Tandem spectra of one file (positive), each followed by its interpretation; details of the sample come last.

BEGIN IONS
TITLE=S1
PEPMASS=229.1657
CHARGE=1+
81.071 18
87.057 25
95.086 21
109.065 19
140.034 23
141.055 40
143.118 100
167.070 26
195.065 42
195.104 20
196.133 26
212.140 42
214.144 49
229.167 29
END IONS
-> Composition C10H21N4O2+; not identified further. A better scan would help confirm this. Eluted at 1.6 min.

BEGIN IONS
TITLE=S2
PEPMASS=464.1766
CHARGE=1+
85.029 56 C4H5O2+
97.029 29 C5H5O2+
99.044 18 C5H7O2+
103.039 65 C4H7O3+
109.029 17 C6H5O2+
123.044 12 C7H7O2+
127.039 100 C6H7O3+
145.049 65 C6H9O4+
163.060 31 C6H11O5+
187.063 11 C11H9NO2+•
207.065 18 C11H11O4+
231.066 18 C13H11O4+
247.085 11
249.076 23 C13H13O5+
END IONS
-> [M+NH4]+ of C19H26O12; a weak lead is COc1cc(OC2OC(COC(=O)CC(C)(O)CC(=O)O)C(O)C(O)C2O)ccc1O or something close to it. Estimated probability 0.50. Eluted at 1.8 min.
Structure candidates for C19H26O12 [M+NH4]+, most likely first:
- COc1cc(OC2OC(COC(=O)CC(C)(O)CC(=O)O)C(O)C(O)C2O)ccc1O, p=28%
- none of these, p=72%

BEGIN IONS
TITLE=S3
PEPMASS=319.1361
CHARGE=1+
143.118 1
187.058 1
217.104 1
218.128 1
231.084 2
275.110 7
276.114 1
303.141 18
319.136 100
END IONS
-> Ion C12H24NaO8+, likely [M+Na]+ of C12H24O8; structure open. Eluted at 1.6 min.

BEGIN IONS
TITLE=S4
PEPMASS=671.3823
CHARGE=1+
81.035 2
86.098 2
87.045 2
89.060 5 C4H9O2+
95.050 2 C6H7O+
133.087 2
137.060 4 C8H9O2+
151.039 9 C8H7O3+
169.052 2
181.050 20 C9H9O4+
184.073 3 C9H12O4+•
205.050 3 C11H9O4+
325.148 2 C13H25O9+
671.381 100 precursor
END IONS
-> [M+Na]+ of C29H60O15; best candidate, uncertain: COCCOCCOCCOCCOCCOCCOCCOCCOCCOCCOCCOCCOCCOCCO. Another ion of the same compound would help confirm this. Estimated probability 0.61. Eluted at 2.8 min.

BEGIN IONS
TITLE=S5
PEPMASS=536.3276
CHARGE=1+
87.045 100 C4H7O2+
88.049 4
89.060 38 C4H9O2+
95.050 6 C6H7O+
103.039 4 C4H7O3+
113.060 21 C6H9O2+
127.039 6 C6H7O3+
131.070 14 C6H11O3+
133.086 22
175.096 6 C8H15O4+
177.115 6
213.115 5
282.994 5
301.005 16
END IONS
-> Ion C22H50NO13+, likely [M+NH4]+ of C22H46O13; structure open. Estimated probability 0.81. Eluted at 2.3 min.

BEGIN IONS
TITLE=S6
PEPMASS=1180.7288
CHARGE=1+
87.045 34 C4H7O2+
89.060 100 C4H9O2+
90.064 4
117.091 4 C6H13O2+
131.070 7 C6H11O3+
133.086 62
175.096 5 C8H15O4+
177.112 17 C8H17O4+
END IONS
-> [M+NH4]+ of C52H106O27; best candidate, uncertain: OCCOCCOCCOCCOCCOCCOCCOCCOCCOCCOCCOCCOCCOCCOCCOCCOCCOCCOCCOCCOCCOCCOCCOCCOCCOCCO. Estimated probability 0.56. Eluted at 3.1 min.
Structure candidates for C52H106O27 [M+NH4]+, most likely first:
- OCCOCCOCCOCCOCCOCCOCCOCCOCCOCCOCCOCCOCCOCCOCCOCCOCCOCCOCCOCCOCCOCCOCCOCCOCCOCCO, p=56%
- none of these, p=44%

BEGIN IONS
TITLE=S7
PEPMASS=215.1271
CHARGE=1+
95.086 62 C7H11+
97.102 40 C7H13+
107.086 23 C8H11+
109.101 26 C8H13+
114.092 22
125.096 27 C8H13O+ (C3H6O3 lost)
151.112 23 C10H15O+ (CH2O2 + H2O lost)
173.060 24
179.106 22 C11H15O2+ (2 H2O lost)
196.133 100
197.136 33
198.149 40
199.133 19
215.127 24 precursor
END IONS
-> Tentative composition C11H19O4+. Possibly formed in the source. Estimated probability 0.77. Eluted at 2.2 min.

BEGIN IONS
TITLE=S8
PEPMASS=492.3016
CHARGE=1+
87.045 100 C4H7O2+
88.048 5
89.060 27 C4H9O2+
95.050 6 C6H7O+
113.060 20 C6H9O2+
131.070 14 C6H11O3+
133.086 18
157.086 5 C8H13O3+
175.097 7 C8H15O4+
177.112 4 C8H17O4+
181.086 23 C10H13O3+
END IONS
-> [M+NH4]+ of C20H42O12; a weak lead is OCCOCCOCCOCCOCCOOCCOCCOCCOCCOCCO or something close to it. Likely class: Organooxygen compounds. Estimated probability 0.52. Eluted at 2.2 min.
Structure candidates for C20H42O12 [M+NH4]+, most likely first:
- OCCOCCOCCOCCOCCOOCCOCCOCCOCCOCCO, p=20%
- none of these, p=80%

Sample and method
Listed for the study as a whole: Homo sapiens, environmental samples
Instrument: Orbitrap (Q-Exactive)
Study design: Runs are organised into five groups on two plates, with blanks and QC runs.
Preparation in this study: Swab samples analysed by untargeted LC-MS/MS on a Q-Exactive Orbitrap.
Material: swab
MassIVE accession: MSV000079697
